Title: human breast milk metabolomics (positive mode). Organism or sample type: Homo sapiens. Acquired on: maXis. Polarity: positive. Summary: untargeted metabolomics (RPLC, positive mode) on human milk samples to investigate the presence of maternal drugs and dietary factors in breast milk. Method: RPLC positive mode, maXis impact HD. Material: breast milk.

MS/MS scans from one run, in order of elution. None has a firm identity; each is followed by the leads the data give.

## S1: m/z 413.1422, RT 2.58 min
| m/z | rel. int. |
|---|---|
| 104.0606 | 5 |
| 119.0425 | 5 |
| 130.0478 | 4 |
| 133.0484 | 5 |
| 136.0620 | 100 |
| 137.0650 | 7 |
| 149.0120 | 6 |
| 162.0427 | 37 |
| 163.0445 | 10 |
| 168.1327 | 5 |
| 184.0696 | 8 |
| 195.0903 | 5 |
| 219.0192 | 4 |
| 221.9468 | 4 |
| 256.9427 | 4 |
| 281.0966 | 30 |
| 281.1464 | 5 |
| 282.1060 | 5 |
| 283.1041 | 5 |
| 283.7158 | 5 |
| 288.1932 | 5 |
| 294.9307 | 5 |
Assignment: Likely N6-Threonylcarbamoyladenosine, CC(O)C(NC(=O)Nc1ncnc2c1ncn2C1OC(CO)C(O)C1O)C(=O)O (C15H20N6O8, [M+H]+). Class: Purine nucleosides.
Candidates for C15H20N6O8 [M+H]+, with the chance of each: N6-Threonylcarbamoyladenosine, CC(O)C(NC(=O)Nc1ncnc2c1ncn2C1OC(CO)C(O)C1O)C(=O)O (78%) | CC(O)C(NC(=O)N(c1ncnc2nc[nH]c12)C1OC(CO)C(O)C1O)C(=O)O (5%) | other (17%)
Peak assignments: m/z 282.1060 C7H16N5O7+ | m/z 281.0966 C9H17N2O8+ | m/z 195.0903 C13H11N2+

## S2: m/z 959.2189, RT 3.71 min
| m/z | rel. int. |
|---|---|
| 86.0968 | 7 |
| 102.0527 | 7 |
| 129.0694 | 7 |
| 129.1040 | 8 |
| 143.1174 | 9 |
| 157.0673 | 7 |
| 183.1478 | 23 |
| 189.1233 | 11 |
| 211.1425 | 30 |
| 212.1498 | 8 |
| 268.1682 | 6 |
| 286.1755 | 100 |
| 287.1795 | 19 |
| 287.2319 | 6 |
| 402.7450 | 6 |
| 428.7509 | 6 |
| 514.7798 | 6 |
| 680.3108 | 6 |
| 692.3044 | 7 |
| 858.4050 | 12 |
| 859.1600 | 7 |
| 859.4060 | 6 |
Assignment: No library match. No confident formula. Small ions: 129.1040 C6H13N2O+, 86.0968 C5H12N+.

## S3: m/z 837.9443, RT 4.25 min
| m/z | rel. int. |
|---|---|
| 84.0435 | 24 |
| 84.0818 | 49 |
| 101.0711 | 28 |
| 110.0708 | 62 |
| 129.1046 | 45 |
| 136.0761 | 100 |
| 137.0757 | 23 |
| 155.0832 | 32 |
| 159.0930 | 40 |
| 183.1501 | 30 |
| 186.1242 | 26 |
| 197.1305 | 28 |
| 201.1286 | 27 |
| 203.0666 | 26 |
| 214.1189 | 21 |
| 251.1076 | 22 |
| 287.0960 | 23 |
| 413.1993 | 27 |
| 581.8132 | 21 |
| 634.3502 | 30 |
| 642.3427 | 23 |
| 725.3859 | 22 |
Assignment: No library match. No confident formula. Small ions: 101.0711 C4H9N2O+, 84.0818 C5H10N+. Often a marker: 84.0818 (lysine or pipecolate immonium); isomers are possible.

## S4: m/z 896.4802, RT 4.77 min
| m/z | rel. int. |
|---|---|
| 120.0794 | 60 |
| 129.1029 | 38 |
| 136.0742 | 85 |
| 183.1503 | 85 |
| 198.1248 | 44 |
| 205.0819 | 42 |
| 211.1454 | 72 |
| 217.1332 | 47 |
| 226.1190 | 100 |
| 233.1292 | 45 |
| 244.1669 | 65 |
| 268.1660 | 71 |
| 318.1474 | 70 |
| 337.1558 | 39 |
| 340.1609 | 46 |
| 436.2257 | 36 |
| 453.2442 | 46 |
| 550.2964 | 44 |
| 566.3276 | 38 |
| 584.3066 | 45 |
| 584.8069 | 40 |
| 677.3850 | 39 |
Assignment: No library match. No confident formula.

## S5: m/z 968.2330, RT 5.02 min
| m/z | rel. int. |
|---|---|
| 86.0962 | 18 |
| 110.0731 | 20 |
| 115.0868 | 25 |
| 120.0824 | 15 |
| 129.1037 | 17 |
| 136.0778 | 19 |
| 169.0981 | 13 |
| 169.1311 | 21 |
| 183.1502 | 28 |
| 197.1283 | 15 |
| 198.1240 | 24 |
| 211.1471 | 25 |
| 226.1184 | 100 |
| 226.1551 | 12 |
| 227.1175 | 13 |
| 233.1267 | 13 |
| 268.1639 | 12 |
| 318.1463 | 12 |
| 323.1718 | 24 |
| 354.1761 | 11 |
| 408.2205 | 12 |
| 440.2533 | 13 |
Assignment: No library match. No confident formula. Small ions: 115.0868 C5H11N2O+, 86.0962 C5H12N+. Often a marker: 86.0962 (leucine or isoleucine immonium); isomers are possible.

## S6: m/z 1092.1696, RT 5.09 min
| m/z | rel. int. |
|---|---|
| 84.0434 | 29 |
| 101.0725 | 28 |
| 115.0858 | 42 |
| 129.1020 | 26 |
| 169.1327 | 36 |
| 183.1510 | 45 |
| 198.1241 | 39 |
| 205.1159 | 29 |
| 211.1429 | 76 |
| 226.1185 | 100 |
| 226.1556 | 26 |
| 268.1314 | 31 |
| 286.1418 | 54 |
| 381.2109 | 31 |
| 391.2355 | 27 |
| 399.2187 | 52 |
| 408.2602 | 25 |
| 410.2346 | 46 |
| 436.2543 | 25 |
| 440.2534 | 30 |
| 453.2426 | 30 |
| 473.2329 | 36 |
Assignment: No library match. No confident formula. Small ions: 115.0858 C5H11N2O+, 101.0725 C4H9N2O+.
